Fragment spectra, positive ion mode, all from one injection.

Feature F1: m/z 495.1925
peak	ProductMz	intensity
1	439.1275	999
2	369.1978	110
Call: Tentative formulas, best first: C21H37O9P2+ (score 0.18, explains 88%). RT = 3.8 min

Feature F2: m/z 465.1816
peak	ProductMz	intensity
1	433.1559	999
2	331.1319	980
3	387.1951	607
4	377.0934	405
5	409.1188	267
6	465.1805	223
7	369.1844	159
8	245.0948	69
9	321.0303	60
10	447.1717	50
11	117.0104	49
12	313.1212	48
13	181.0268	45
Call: Neutral losses: CH4O to 433.1559, C4H8 to 409.1188. Tentative formulas, best first: C27H30O5P+ (score 0.09, explains 100%). RT = 3.8 min

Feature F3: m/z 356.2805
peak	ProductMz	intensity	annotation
1	227.1285	999	C12H19O4+
2	165.0916	509	C10H13O2+
3	121.0651	347	C8H9O+
4	133.0864	170
5	139.0759	47	C8H11O2+
6	209.1180	45
Call: Tentatively CC(C)(C)CC(C)(C)c1ccc(OCCOCCOCCO)cc1 or a related isomer (C20H34O4, [M+NH4]+). Estimated probability 0.52. RT = 3.9 min.
Candidates for C20H34O4 [M+NH4]+, with the chance of each: CC(C)(C)CC(C)(C)c1ccc(OCCOCCOCCO)cc1 (38%) | CCCCCC(C)(C)c1ccc(OCCOCCOCCO)cc1 (6%) | something else (56%)

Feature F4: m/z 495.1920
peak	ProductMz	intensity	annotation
1	439.1676	999	C22H24ClN6O2+ (loss of C3H4O)
2	369.2326	111
Call: Tentatively C=CC(=O)Nc1cccc(Oc2nc(Nc3ccc(N4CCN(C)CC4)cc3OC)ncc2Cl)c1 (C25H27ClN6O3, [M+H]+). Estimated probability 0.53. RT = 4.0 min

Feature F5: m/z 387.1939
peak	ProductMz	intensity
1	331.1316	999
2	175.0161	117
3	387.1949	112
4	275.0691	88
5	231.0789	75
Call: Neutral losses: C4H8 to 331.1316. Tentative formulas, best first: C19H32O6P+ (score 0.35, explains 100%). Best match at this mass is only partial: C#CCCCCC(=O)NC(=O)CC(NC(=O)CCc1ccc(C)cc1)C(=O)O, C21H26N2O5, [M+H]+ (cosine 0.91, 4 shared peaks). RT = 4.1 min

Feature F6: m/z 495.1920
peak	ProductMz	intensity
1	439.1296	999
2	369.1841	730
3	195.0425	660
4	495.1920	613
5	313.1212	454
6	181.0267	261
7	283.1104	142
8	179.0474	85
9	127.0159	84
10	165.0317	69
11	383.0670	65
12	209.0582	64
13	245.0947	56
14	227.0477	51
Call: Neutral losses: C4H8 to 439.1296. Tentative formulas, best first: C21H37O9P2+ (score 0.18, explains 100%). RT = 4.1 min

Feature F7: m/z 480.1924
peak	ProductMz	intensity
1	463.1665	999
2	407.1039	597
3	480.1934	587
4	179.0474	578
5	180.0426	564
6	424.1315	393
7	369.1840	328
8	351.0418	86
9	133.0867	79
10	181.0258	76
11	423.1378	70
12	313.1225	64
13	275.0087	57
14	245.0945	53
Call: Neutral losses: NH3 to 463.1665, C4H8 to 424.1315. Tentative formulas, best first: C29H26N3O4+ (score 0.60, explains 98%); C24H31N3NaO4S+ (score 0.17, explains 100%). If C29H26N3O4+: peaks explained: 463.1665 C29H23N2O4+, 424.1315 C25H18N3O4+, 407.1039 C25H15N2O4+, 369.1840 C26H25O2+, 313.1225 C22H17O2+, 245.0945 C13H13N2O3+, 181.0258 C7H5N2O4+. RT = 4.1 min

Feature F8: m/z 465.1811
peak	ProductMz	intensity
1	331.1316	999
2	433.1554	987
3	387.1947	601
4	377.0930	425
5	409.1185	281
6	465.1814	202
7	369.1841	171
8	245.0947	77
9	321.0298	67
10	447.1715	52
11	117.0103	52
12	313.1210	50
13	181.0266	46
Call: Neutral losses: CH4O to 433.1554, C4H8 to 409.1185. RT = 4.2 min

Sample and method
MS platform: LTQ Velos ETD
Run type: pooled QC
Method: LC-MS/MS lipidomics, positive mode
Title: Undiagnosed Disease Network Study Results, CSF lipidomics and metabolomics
